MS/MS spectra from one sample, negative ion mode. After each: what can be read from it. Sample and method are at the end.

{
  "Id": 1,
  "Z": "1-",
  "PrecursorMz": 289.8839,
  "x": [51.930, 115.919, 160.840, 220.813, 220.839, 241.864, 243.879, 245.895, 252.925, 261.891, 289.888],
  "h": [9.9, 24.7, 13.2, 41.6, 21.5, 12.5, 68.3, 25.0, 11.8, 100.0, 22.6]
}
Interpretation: Reads as inorganic or metal-containing ion. Retention time: 3.8 min. Collision energy 40.

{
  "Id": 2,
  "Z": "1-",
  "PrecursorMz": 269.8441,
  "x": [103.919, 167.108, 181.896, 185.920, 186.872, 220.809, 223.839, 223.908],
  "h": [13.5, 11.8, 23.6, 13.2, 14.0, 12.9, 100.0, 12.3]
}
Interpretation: Reads as inorganic or metal-containing ion. The spectrum may be mixed. Retention time: 3.8 min. Collision energy 40.

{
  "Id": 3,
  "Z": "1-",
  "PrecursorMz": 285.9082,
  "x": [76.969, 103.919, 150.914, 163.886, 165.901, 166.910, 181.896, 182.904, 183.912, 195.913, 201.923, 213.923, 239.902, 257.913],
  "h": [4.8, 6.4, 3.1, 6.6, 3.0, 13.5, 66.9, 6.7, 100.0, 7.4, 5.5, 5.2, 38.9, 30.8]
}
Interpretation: Reads as inorganic or metal-containing ion. Retention time: 3.8 min. Collision energy 40.

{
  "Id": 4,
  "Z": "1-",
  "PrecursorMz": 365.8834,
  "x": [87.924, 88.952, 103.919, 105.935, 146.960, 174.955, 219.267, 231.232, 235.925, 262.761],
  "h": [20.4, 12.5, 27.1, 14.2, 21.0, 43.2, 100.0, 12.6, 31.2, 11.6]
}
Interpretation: Reads as inorganic or metal-containing ion. Retention time: 3.8 min. Collision energy 40.

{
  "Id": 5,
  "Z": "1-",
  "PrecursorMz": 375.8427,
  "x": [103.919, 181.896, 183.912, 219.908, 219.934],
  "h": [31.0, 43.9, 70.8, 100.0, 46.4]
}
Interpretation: Reads as inorganic or metal-containing ion. Retention time: 3.8 min. Collision energy 40.

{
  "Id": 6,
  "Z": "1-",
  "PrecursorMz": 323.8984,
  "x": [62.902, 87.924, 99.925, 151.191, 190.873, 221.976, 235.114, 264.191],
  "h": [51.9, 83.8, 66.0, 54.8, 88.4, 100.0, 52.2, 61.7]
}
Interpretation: Reads as inorganic or metal-containing ion. Retention time: 3.8 min. Collision energy 40.

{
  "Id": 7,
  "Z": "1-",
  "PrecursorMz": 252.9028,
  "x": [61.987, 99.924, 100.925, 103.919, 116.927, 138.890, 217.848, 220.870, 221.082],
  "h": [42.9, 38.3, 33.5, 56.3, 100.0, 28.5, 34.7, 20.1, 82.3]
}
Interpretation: Reads as inorganic or metal-containing ion. The spectrum may be mixed. Retention time: 3.8 min. Collision energy 40.

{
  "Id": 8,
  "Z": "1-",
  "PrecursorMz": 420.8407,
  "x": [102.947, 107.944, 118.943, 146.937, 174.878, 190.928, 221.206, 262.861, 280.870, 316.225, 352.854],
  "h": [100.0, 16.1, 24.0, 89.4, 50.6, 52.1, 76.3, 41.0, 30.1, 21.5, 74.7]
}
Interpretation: Reads as inorganic or metal-containing ion. Retention time: 3.8 min. Collision energy 40.

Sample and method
Species: Edwardsiella tarda
Mass spectrometer: Agilent 6470A
Preparation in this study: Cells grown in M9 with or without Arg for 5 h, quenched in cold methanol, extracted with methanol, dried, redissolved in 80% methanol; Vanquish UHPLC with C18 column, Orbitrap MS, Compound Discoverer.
Sample metadata: treatment: control (no arginine); medium: M9 minimal medium; material: Bacterial cells; time: 5 h; strain: ATCC 15947
Data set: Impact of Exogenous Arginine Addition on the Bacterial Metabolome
